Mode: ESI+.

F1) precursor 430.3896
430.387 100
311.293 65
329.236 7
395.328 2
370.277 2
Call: Ranked ion formulas (unconfirmed): C25H52NO4+ 0.56. Observed at 143 s.

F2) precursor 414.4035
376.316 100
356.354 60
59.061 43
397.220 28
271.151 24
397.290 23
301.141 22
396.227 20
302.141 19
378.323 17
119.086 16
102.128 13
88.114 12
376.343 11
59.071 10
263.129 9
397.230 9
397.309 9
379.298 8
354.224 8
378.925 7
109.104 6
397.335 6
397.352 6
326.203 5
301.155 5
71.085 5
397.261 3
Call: Fragments with one fitting formula: 119.086 C9H11+, 102.128 C6H16N+, 59.061 C2H7N2+. Observed at 146 s.

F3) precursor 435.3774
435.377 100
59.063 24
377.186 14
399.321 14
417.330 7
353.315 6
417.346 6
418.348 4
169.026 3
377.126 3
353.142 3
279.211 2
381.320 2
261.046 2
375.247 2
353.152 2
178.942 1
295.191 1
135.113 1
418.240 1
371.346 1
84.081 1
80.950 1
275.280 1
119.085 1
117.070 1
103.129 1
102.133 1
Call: Best ion formula, uncertain: C23H51N2O5+. Another ion of the same compound would help confirm this. Observed at 133 s.

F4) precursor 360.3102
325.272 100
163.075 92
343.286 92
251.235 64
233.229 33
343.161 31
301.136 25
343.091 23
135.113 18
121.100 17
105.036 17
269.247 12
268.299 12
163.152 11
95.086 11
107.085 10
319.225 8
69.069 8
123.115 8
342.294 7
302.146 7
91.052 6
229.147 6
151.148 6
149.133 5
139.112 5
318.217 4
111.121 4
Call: Likely formula C20H38O4 ([M+NH4]+, ion C20H42NO4+). Estimated probability 0.95. Observed at 147 s.
Peak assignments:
69.069 C5H9+
95.086 C7H11+
107.085 C8H11+
139.112 C9H15O+
149.133 C11H17+
151.148 C11H19+
251.235 C17H31O+ (C3H11NO3 lost)
268.299 C18H38N+ (C2H4O4 lost)
269.247 C17H33O2+ (C3H9NO2 lost)
325.272 C20H37O3+ (H2O + NH3 lost)
343.286 C20H39O4+ (NH3 lost)

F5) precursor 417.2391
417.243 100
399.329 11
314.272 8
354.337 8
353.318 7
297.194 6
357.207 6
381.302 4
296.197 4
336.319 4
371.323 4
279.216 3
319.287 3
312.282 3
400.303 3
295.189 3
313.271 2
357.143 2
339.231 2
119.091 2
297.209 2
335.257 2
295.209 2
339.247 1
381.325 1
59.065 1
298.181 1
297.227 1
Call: Best ion formula, uncertain: C23H38KO4+. Another ion of the same compound would help confirm this. Observed at 135 s.

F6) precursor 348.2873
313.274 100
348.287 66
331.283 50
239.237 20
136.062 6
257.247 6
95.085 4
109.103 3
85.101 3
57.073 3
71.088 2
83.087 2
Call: Best ion formula, uncertain: C20H39NNaO2+. Another ion of the same compound would help confirm this. Estimated probability 0.84. Observed at 152 s.
Peak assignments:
239.237 C16H31O+ (C4H8NNaO lost)
257.247 C16H33O2+ (C4H6NNa lost)
348.287 precursor

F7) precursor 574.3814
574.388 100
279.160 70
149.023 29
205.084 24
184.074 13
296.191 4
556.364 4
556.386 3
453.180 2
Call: Ranked ion formulas (unconfirmed): C28H58NNaO7P+ 0.14. Observed at 133 s.

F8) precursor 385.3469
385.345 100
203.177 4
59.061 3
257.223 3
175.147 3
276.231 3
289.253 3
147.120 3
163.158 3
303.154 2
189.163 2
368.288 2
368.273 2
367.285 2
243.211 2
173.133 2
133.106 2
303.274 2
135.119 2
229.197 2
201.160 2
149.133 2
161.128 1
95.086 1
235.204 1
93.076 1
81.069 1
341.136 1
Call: Ion formula C27H45O+; adduct and structure open. Observed at 140 s.

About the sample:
Species: Homo sapiens
Dose: 200 µM oleate for 24 h
Medium: delipidated serum DMEM
Strain: HuH-7_Lok
Genotype: PNPLA3 knockdown (shRNA)
Material: HuH-7_Lok liver cell line cells
Treatment: BSA-oleate
Title: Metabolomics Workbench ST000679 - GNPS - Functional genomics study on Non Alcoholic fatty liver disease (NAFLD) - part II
